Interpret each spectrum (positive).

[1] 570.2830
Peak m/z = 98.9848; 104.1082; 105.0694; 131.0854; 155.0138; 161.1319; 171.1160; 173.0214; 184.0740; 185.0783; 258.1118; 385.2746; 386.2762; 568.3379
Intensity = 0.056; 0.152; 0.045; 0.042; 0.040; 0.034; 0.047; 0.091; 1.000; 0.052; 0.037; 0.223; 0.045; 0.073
annotation = H4O4P+; C5H14NO+; C8H9+; C10H11+; -; -; -; C3H10O6P+; C5H15NO4P+; -; -; -; -; -
ID: Probably LPS 22:6, C28H44NO9P, as [M+H]+. Confidence 0.79. It comes off at 386 s.

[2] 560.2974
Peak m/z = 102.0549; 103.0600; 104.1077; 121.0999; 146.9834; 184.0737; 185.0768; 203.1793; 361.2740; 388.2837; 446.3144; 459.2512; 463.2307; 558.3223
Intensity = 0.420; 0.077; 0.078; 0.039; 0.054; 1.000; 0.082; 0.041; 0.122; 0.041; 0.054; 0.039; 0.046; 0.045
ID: Candidate ion formulas, none certain: C29H42N3O8+ (score 0.10, explains 80%). Small ions: 104.1077 C5H14NO+, 102.0549 C4H8NO2+. It comes off at 386 s.

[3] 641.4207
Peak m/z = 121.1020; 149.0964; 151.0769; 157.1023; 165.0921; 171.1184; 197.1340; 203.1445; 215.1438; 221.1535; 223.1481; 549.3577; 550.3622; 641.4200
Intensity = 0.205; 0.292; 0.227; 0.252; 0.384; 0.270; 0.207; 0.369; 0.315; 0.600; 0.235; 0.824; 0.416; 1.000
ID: Candidate ion formulas, none certain: C42H57O5+ (score 0.47, explains 87%). Small ions: 171.1184 C13H15+, 157.1023 C12H13+, 121.1020 C9H13+. It comes off at 394 s.

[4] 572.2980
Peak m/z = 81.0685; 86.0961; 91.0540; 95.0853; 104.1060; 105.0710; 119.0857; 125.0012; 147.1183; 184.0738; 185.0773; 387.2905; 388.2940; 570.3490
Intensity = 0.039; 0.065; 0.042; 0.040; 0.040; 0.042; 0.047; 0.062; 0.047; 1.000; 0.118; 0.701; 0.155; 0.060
annotation = -; C5H12N+; C7H7+; -; -; C8H9+; C9H11+; C2H6O4P+; C11H15+; C5H15NO4P+; -; C25H39O3+; -; -
ID: Ion C28H47NO9P+, likely [M+H]+ of C28H46NO9P; structure open. Confidence 0.87. It comes off at 397 s.

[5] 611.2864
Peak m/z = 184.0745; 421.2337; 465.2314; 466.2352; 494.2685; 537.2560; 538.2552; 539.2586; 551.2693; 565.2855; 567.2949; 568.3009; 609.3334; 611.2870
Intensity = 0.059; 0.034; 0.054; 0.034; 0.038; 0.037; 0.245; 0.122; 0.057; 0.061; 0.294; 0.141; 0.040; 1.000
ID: Ion C35H39N4O6+, likely [M+H]+ of C35H38N4O6; structure open. It comes off at 411 s.

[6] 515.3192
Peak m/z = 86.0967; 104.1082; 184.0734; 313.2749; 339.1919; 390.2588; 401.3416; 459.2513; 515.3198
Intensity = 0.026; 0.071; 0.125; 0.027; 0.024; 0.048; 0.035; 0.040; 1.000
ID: Small ions: 104.1082 C5H14NO+, 86.0967 C5H12N+. Commonly read as 104.1082 (choline), though other structures fit. It comes off at 413 s.

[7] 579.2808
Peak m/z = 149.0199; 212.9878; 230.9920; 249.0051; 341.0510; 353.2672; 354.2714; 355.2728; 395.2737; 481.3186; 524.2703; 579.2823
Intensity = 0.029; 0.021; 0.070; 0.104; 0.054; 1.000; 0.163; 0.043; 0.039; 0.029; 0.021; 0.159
annotation = -; -; -; -; C9H18NaO10S+; C19H38NaO4+; -; -; -; -; -; precursor
ID: Probably SQMG 16:0, C25H48O11S, as [M+Na]+. Confidence 0.75. It comes off at 428 s.

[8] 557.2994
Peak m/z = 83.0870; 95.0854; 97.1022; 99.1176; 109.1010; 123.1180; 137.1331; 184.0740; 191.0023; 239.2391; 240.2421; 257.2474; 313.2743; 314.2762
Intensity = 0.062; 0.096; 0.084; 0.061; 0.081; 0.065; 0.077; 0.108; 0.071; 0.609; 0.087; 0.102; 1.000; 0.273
annotation = -; C7H11+; C7H13+; C7H15+; C8H13+; C9H15+; C10H17+; C9H12O4+•; C6H7O5S+; C16H31O+; -; C16H33O2+; C19H37O3+; -
ID: Tentatively the lipid SQMG 16:0 (C25H48O11S, [M+H]+). Confidence 0.65. It comes off at 429 s.

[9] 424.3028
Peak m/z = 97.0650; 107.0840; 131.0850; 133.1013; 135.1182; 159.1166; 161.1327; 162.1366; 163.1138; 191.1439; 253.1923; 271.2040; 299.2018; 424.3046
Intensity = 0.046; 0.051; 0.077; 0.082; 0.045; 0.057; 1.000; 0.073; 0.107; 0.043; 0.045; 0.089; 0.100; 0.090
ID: Small ions: 161.1327 C12H17+, 159.1166 C12H15+, 133.1013 C10H13+. It comes off at 434 s.

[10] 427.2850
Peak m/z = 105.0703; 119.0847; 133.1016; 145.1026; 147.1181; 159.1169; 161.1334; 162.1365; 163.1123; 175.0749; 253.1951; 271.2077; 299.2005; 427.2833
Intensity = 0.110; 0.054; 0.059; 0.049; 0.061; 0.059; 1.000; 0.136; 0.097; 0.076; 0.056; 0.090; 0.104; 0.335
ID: Candidate ion formulas, none certain: C27H39O4+ (score 0.79, explains 78%). If C27H39O4+: peaks explained: 299.2005 C20H27O2+, 271.2077 C19H27O+, 253.1951 C19H25+, 163.1123 C11H15O+, 161.1334 C12H17+, 159.1169 C12H15+, 147.1181 C11H15+, 145.1026 C11H13+, 133.1016 C10H13+, 105.0703 C8H9+. It comes off at 435 s.

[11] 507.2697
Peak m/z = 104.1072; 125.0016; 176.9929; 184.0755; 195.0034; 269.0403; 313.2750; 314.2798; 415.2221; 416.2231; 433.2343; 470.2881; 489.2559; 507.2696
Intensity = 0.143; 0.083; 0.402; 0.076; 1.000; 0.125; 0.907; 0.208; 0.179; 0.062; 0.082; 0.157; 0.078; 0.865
annotation = -; -; C3H7NaO5P+; -; C3H9NaO6P+; -; C19H37O3+; -; C19H37NaO6P+ loss of C3H8O3; -; -; -; -; precursor
ID: Probably LPG 16:0, C22H45O9P, as [M+Na]+. Confidence 0.89. It comes off at 440 s.

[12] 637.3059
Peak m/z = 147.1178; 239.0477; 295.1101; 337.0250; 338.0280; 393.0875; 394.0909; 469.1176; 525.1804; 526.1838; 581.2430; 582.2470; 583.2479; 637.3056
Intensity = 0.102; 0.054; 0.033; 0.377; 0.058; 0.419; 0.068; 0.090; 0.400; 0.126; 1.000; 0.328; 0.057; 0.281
annotation = C11H15+; C11H12O4P+; -; C11H15O8P2+; -; C15H23O8P2+; -; C21H27O8P2+; C25H35O8P2+; -; C29H43O8P2+ loss of C4H8; -; -; precursor
ID: Best ion formula, uncertain: C33H51O8P2+. Confidence 0.58. It comes off at 499 s.
Structure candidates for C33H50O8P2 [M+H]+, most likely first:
CC(C)(C)c1ccc(OP2(=O)OCC3(CO2)COP(=O)(Oc2ccc(C(C)(C)C)cc2C(C)(C)C)OC3)c(C(C)(C)C)c1 47%
none of these 53%

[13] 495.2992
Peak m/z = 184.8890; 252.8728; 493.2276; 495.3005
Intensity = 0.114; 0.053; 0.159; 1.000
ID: The ion is C29H45NaO3P+. This ion alone may not settle the call. It comes off at 563 s.

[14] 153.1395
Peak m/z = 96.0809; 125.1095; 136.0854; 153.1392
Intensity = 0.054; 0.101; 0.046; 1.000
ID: Best ion formula, uncertain: C9H17N2+. It comes off at 601 s.

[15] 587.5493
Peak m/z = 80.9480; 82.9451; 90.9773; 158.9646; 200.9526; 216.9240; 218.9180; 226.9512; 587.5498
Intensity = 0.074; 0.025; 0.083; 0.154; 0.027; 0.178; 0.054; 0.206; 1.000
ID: Reads as inorganic or metal-containing ion. Confidence 0.80. It comes off at 648 s.

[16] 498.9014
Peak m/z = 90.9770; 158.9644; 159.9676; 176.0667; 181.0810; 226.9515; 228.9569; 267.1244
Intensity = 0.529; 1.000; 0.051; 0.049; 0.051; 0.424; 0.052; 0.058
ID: Likely salt cluster ion: C7H3O10F6Na6+. Confidence 0.96. It comes off at 656 s.

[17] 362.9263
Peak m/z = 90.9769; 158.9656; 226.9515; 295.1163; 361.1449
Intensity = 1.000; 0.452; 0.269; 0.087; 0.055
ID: Reads as inorganic or metal-containing ion. Confidence 0.80. It comes off at 661 s.

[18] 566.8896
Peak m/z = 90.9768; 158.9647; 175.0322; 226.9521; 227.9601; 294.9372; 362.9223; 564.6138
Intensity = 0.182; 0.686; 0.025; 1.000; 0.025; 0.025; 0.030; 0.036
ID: Reads as inorganic or metal-containing ion. Confidence 0.80. It comes off at 669 s.

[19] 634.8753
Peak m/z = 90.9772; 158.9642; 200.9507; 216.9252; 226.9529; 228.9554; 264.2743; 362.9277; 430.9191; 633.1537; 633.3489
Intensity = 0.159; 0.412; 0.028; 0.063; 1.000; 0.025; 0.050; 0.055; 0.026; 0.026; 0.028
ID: Reads as inorganic or metal-containing ion. Confidence 0.80. It comes off at 672 s.

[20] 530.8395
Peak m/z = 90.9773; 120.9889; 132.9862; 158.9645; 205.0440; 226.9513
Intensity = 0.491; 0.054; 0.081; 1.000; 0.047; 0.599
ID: Likely salt cluster ion: C5H9O12Cl2Na7K+. Confidence 0.85. It comes off at 680 s.

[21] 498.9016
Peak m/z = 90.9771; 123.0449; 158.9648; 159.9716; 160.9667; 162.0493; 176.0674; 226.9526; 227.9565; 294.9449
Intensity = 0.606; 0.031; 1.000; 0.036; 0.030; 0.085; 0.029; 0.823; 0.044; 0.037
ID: Likely salt cluster ion: C7H3O10F6Na6+. Confidence 0.96. It comes off at 683 s.

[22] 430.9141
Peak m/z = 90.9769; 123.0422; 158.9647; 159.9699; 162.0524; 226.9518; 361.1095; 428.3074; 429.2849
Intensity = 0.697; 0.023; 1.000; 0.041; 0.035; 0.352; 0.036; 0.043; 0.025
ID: Likely salt cluster ion: C6H6O12Na7+. Confidence 0.84. It comes off at 688 s.

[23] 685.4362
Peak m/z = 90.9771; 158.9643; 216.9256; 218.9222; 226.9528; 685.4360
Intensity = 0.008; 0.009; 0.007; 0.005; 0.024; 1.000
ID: The ion is C42H63NaO4P+. This ion alone may not settle the call. It comes off at 689 s.

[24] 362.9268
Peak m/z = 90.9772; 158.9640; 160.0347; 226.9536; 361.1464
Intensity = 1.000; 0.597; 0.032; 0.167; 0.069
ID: Reads as inorganic or metal-containing ion. Confidence 0.80. It comes off at 692 s.

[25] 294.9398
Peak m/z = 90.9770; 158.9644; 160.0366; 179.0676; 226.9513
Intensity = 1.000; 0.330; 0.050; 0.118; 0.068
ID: Reads as inorganic or metal-containing ion. Confidence 0.80. It comes off at 698 s.

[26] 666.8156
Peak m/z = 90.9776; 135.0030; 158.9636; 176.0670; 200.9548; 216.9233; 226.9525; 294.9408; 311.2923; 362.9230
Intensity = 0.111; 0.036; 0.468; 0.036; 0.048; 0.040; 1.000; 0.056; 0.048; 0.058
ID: Reads as inorganic or metal-containing ion. Confidence 0.80. It comes off at 699 s.

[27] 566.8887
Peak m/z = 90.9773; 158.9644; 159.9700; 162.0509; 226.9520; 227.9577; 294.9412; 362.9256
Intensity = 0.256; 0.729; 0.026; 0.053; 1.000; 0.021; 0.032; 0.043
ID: Reads as inorganic or metal-containing ion. Confidence 0.80. It comes off at 702 s.

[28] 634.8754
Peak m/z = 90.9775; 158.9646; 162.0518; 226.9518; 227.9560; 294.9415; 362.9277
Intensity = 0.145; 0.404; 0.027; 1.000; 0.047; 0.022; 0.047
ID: Reads as inorganic or metal-containing ion. Confidence 0.80. It comes off at 704 s.

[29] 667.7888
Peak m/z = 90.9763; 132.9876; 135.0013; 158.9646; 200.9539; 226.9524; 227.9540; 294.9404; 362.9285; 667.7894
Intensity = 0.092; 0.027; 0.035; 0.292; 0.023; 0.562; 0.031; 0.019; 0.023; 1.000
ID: Reads as inorganic or metal-containing ion. Confidence 0.80. It comes off at 707 s.

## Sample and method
Organism: Kyphosus
MS platform: maXis
This injection: gut section: stomach; method: polar C18, ESI positive, DDA, maXis HD; extract: 50% MeOH/H2O; material: gut digesta
Project: Fishgut Samples from Kona June 2019
Keywords: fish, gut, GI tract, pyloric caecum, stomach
